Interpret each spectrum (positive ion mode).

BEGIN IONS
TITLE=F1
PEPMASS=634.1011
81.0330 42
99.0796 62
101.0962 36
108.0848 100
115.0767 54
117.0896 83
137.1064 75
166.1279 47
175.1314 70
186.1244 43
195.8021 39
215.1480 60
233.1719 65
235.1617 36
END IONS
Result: Fragments with one fitting formula: 137.1064 C8H13N2+, 101.0962 C6H13O+. Eluted at 518 s.

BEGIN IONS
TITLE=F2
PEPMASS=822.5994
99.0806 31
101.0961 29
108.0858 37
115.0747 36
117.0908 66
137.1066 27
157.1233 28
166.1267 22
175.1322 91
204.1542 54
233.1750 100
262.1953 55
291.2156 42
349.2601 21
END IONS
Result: Best ion formula, uncertain: C47H85NO8P+. Eluted at 519 s.
Assigned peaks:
  349.2601 C21H35NO3+•
  291.2156 C15H31O5+
  233.1750 C12H25O4+
  175.1322 C9H19O3+
  117.0908 C6H13O2+
  115.0747 C6H11O2+
  101.0961 C6H13O+
  99.0806 C6H11O+

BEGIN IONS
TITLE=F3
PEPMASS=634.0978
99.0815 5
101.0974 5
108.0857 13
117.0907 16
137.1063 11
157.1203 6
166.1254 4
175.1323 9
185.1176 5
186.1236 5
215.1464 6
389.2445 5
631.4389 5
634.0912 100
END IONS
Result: Fragments with one fitting formula: 117.0907 C6H13O2+. Eluted at 519 s.

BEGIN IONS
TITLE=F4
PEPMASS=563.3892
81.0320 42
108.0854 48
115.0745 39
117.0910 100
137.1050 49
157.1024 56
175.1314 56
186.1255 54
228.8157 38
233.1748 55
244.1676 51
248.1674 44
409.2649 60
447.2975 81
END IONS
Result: Fragments with one fitting formula: 117.0910 C6H13O2+. Eluted at 520 s.

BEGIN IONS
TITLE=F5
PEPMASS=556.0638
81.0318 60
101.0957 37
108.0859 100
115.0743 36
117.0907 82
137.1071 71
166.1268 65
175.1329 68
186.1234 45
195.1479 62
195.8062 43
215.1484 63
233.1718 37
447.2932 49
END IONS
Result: Fragments with one fitting formula: 137.1071 C8H13N2+, 117.0907 C6H13O2+. Eluted at 520 s.

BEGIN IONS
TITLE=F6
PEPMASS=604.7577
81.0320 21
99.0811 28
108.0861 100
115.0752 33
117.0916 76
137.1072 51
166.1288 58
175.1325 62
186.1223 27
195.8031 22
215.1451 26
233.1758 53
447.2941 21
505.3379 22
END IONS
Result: Fragments with one fitting formula: 137.1072 C8H13N2+, 115.0752 C6H11O2+. Eluted at 521 s.

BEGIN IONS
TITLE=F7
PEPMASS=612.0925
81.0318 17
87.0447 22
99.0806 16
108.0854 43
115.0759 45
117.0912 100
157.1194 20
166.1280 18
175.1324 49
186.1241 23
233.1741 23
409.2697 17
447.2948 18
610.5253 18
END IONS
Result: Fragments with one fitting formula: 117.0912 C6H13O2+, 115.0759 C6H11O2+, 99.0806 C6H11O+. Eluted at 521 s.

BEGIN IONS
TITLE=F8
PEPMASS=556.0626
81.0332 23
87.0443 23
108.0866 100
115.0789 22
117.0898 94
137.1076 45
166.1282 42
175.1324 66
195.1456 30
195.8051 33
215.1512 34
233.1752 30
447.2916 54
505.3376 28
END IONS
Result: Fragments with one fitting formula: 137.1076 C8H13N2+, 87.0443 C4H7O2+, 81.0332 C5H5O+. Eluted at 521 s.
